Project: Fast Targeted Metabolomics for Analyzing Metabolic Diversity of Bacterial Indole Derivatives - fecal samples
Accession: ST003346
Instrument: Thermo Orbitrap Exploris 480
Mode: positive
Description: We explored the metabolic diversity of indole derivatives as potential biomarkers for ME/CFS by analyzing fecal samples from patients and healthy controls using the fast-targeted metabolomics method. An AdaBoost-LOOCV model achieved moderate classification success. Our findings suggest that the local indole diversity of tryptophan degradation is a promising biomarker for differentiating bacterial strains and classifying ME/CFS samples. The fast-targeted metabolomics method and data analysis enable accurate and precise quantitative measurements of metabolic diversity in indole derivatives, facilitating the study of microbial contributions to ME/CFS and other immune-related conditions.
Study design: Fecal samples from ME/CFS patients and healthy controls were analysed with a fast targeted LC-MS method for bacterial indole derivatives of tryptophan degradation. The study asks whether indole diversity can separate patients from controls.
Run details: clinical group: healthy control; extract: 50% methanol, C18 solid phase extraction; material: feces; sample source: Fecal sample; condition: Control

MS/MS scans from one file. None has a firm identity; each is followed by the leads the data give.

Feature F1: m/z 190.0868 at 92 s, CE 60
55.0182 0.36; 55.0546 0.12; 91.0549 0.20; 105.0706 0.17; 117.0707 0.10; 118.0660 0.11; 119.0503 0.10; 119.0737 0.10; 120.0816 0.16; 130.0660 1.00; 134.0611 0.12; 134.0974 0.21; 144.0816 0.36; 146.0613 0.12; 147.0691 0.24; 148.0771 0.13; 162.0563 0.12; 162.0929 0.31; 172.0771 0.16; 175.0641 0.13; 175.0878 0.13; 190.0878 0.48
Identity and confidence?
Losses from the precursor: H2O to 172.0771, CO to 162.0929, CH2O2 to 144.0816, C2H4O2 to 130.0660. Tentatively Indole-3-propionic acid, O=C(O)CCc1c[nH]c2ccccc12 (C11H11NO2, [M+H]+). Likely class: Indoles and derivatives.
Chance of each structure for C11H11NO2 [M+H]+: 0.50 Indole-3-propionic acid, O=C(O)CCc1c[nH]c2ccccc12 | 0.50 none of these

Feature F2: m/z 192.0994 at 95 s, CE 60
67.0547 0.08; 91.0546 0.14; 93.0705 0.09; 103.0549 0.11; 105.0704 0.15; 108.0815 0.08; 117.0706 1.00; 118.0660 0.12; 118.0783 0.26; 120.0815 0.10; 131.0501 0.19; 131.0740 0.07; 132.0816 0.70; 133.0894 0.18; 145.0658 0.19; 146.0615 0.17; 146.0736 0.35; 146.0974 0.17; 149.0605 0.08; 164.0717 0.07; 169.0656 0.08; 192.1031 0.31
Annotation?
By mass alone: 120.0815 C8H10N+, 117.0706 C9H9+, 108.0815 C7H10N+, 93.0705 C7H9+, 67.0547 C5H7+. Formula: undetermined. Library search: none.

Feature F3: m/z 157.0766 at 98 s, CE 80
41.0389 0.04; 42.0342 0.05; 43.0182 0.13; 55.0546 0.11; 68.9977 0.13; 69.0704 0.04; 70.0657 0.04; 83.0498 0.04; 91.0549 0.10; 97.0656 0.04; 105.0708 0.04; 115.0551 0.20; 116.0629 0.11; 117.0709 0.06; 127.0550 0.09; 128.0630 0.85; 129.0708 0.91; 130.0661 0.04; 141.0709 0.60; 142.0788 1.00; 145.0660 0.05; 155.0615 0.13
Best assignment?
By mass alone: 155.0615 C10H7N2+, 129.0708 C10H9+, 127.0550 C10H7+, 115.0551 C9H7+, 55.0546 C4H7+. Formula: undetermined. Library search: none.

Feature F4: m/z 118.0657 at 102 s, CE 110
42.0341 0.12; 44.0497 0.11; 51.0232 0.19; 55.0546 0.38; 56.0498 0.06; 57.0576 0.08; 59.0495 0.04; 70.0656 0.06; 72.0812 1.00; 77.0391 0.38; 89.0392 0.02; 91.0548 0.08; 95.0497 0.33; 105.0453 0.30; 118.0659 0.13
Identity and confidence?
Ion formula probably C8H8N+. The call may need more than this one scan. Much of the strong signal is not assigned to this ion.
